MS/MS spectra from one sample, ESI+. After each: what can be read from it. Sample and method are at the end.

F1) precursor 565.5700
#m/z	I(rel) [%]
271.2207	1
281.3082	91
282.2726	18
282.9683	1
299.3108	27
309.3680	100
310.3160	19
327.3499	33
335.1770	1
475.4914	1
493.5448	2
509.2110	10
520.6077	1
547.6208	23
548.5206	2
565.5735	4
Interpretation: Composition C36H73N2O2+; not identified further. This scan alone may not settle the call. Much of the strong signal is not assigned to this ion. Elutes at 61.6 min.

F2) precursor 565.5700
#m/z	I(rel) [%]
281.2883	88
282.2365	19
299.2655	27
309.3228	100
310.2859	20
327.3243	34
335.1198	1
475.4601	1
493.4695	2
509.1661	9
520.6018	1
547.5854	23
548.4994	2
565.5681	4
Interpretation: Composition C36H73N2O2+; not identified further. This scan alone may not settle the call. Much of the strong signal is not assigned to this ion. Elutes at 61.6 min.

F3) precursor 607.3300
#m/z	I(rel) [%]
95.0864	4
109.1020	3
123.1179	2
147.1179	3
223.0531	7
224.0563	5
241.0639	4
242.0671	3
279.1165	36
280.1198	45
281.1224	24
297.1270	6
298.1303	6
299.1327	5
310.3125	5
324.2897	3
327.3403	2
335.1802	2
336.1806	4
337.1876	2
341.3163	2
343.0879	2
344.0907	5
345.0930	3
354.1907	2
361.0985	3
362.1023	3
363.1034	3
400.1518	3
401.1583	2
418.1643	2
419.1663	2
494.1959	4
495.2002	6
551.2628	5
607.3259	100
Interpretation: Fragments with one fitting formula: 147.1179 C11H15+, 109.1020 C8H13+, 95.0864 C7H11+. Formula: undetermined. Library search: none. Elutes at 61.7 min.

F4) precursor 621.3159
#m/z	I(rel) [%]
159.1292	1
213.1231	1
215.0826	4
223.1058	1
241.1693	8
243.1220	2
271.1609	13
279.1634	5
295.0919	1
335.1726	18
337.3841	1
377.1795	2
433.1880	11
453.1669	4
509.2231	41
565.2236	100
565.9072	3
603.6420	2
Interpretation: Composition C33H51O7P2+; not identified further. This scan alone may not settle the call. Elutes at 61.8 min.

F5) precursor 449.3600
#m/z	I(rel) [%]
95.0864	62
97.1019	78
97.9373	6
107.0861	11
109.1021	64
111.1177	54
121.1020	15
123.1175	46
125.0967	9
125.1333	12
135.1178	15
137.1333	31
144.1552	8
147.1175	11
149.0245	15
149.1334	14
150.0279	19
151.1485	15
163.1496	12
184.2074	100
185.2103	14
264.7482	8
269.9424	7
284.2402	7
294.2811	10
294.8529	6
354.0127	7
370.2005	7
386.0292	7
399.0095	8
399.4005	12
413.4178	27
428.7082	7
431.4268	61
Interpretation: Fragments with one fitting formula: 163.1496 C12H19+, 149.1334 C11H17+, 147.1175 C11H15+, 137.1333 C10H17+, 135.1178 C10H15+, 125.1333 C9H17+, 125.0967 C8H13O+, 123.1175 C9H15+, 121.1020 C9H13+, 111.1177 C8H15+, 109.1021 C8H13+, 107.0861 C8H11+, 97.1019 C7H13+, 95.0864 C7H11+. Tentative formulas, best first: C27H49N2OS+, score 0.08. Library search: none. Elutes at 61.8 min.

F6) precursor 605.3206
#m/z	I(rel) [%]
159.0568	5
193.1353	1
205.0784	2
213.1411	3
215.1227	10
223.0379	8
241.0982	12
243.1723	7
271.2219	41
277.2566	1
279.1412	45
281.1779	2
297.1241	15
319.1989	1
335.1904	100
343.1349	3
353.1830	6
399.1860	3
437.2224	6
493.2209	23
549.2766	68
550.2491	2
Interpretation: Composition C33H51O6P2+; not identified further. This scan alone may not settle the call. Elutes at 61.9 min.

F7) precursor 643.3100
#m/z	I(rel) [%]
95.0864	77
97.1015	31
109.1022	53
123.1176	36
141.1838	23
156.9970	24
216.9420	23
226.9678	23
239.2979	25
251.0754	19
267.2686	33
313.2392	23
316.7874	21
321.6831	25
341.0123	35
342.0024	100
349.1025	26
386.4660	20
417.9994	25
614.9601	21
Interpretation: Fragments with one fitting formula: 123.1176 C9H15+, 109.1022 C8H13+, 97.1015 C7H13+, 95.0864 C7H11+. Formula: undetermined. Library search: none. Elutes at 62.0 min.

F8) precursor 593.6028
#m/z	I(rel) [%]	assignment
282.2811	1
309.3291	25	C20H41N2+
310.3127	100	C20H40NO+
327.3393	47	C20H43N2O+
593.6028	2	C38H77N2O2+ (precursor)
Interpretation: Likely CCCCCCCCCCCCCCCCCC(=O)NCCNC(=O)CCCCCCCCCCCCCCCCC or a close isomer (C38H76N2O2, [M+H]+). Likely class: Fatty Acyls. Confidence 0.75. Elutes at 62.0 min.
Ranked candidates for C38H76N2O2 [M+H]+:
  CCCCCCCCCCCCCCCCCC(=O)NCCNC(=O)CCCCCCCCCCCCCCCCC (0.75)
  something else (0.25)

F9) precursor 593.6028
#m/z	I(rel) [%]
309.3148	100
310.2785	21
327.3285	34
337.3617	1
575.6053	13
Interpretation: Composition C38H77N2O2+; not identified further. This scan alone may not settle the call. Elutes at 62.0 min.

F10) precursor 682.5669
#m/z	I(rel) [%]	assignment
252.2706	12	C17H34N+
256.2654	3
264.2705	100	C18H34N+
266.2862	1
282.2811	11	C18H36NO+
490.5017	2
502.5020	3
504.5171	5	C34H66NO+
520.5129	4
682.5671	2	C40H76NO7+ (precursor)
Interpretation: Probably HexCer 34:1;O2, C40H77NO8, as [M+H-H2O]+. Confidence 0.81. Elutes at 62.1 min.

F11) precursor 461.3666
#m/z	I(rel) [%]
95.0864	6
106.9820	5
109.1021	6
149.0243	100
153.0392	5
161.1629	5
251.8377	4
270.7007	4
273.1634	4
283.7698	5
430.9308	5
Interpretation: Tentative formulas, best first: C29H49O4+, score 0.53. Top candidate: [M+H]+ of C29H48O4. Assuming C29H49O4+: fragment formulas: 149.0243 C8H5O3+, 109.1021 C8H13+, 95.0864 C7H11+. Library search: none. Elutes at 62.3 min.

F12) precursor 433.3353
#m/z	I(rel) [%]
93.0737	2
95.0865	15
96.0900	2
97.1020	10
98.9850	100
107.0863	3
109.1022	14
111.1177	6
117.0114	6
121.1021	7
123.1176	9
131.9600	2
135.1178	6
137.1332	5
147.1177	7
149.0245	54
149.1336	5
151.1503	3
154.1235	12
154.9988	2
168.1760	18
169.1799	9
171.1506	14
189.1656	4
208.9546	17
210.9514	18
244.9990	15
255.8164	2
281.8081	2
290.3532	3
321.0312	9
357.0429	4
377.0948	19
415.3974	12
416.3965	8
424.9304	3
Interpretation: Best ion formula, uncertain: C27H45O4+. This scan alone may not settle the call. Elutes at 62.5 min.

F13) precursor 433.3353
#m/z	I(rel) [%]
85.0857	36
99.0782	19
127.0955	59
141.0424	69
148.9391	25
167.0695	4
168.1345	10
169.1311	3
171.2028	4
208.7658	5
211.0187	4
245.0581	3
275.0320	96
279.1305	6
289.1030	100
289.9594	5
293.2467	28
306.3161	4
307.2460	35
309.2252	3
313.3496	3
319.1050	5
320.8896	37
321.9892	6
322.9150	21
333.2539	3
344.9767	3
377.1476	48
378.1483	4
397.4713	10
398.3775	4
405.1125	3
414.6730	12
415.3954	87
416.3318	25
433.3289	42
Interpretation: Best ion formula, uncertain: C27H45O4+. This scan alone may not settle the call. Much of the strong signal is not assigned to this ion. Elutes at 62.6 min.

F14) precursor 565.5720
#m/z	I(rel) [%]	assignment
281.2977	29	C18H37N2+
282.2814	100	C18H36NO+
299.3083	59	C18H39N2O+
309.3290	29	C20H41N2+
310.3128	100	C20H40NO+
327.3394	56	C20H43N2O+
547.5623	2
565.5663	6	C36H73N2O2+ (precursor)
Interpretation: Likely N-[2-(hexadecanoylamino)ethyl]octadecanamide, CCCCCCCCCCCCCCCCCC(=O)NCCNC(=O)CCCCCCCCCCCCCCC or a close isomer (C36H72N2O2, [M+H]+). Likely class: Fatty Acyls. Confidence 0.73. Elutes at 62.6 min.
Ranked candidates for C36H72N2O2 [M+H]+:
  N-[2-(hexadecanoylamino)ethyl]octadecanamide, CCCCCCCCCCCCCCCCCC(=O)NCCNC(=O)CCCCCCCCCCCCCCC (0.73)
  something else (0.27)

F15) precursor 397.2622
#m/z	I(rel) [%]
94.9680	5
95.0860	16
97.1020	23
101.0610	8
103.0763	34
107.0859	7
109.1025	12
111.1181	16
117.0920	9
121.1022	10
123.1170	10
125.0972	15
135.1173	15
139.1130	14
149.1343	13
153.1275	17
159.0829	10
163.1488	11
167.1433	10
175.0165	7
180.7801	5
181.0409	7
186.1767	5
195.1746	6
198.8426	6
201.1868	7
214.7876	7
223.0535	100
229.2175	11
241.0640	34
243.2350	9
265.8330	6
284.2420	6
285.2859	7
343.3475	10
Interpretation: Fragments with one fitting formula: 149.1343 C11H17+, 139.1130 C9H15O+, 135.1173 C10H15+, 125.0972 C8H13O+, 121.1022 C9H13+, 117.0920 C6H13O2+, 111.1181 C8H15+, 109.1025 C8H13+, 107.0859 C8H11+, 103.0763 C5H11O2+, 101.0610 C5H9O2+, 97.1020 C7H13+, 95.0860 C7H11+. Formula: undetermined. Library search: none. Elutes at 62.9 min.

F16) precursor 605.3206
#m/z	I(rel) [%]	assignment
159.0115	7
160.0773	2
213.1610	4
214.1701	3
215.0869	9	C17H11+
216.1859	8
222.9962	16
223.9641	4
225.0295	2
241.0209	23
242.0762	9
243.1461	5
244.1948	4
271.1835	32
272.1422	40	C17H20O3+•
279.0786	64
280.0780	32
297.0907	28
298.0775	14	C17H15O3P+•
321.3561	3
335.1707	78
336.1796	88
343.0467	9
344.0825	4
353.1716	10
354.2478	6
399.2032	8
400.1789	4
437.1249	9
438.2070	6
493.1873	31
494.2165	36
549.2990	38
550.2825	100	C33H44O3P2+•
587.5259	3
588.6060	2
Interpretation: Likely Bis (2,4-di-tert-butylphenyl) pentaerythritol diphosphite, CC(C)(C)c1ccc(OP2OCC3(CO2)COP(Oc2ccc(C(C)(C)C)cc2C(C)(C)C)OC3)c(C(C)(C)C)c1 or a close isomer (C33H50O6P2, [M+H]+). Likely class: Benzene and substituted derivatives. This scan alone may not settle the call. Confidence 0.71. Elutes at 62.9 min.
Ranked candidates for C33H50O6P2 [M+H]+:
  Bis (2,4-di-tert-butylphenyl) pentaerythritol diphosphite, CC(C)(C)c1ccc(OP2OCC3(CO2)COP(Oc2ccc(C(C)(C)C)cc2C(C)(C)C)OC3)c(C(C)(C)C)c1 (0.24)
  CC(C)(C)c1cccc(C(C)(C)C)c1OP1OCC2(CO1)COP(Oc1c(C(C)(C)C)cccc1C(C)(C)C)OC2 (0.04)
  CC(C)Cc1ccc(OP2OCC3(COP(Oc4ccc(C(C)(C)C)cc4CC(C)C)OC3)CO2)c(C(C)(C)C)c1 (0.03)
  something else (0.69)

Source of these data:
Species: Mus musculus
Acquired on: LTQ Orbitrap Velos
Preparation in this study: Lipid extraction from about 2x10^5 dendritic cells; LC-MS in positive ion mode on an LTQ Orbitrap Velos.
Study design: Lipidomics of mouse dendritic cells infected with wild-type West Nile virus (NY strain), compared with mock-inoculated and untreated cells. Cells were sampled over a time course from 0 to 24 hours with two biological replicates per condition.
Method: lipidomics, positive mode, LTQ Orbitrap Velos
Time: 4 h
Treatment: mock inoculum
Material: dendritic cells
Data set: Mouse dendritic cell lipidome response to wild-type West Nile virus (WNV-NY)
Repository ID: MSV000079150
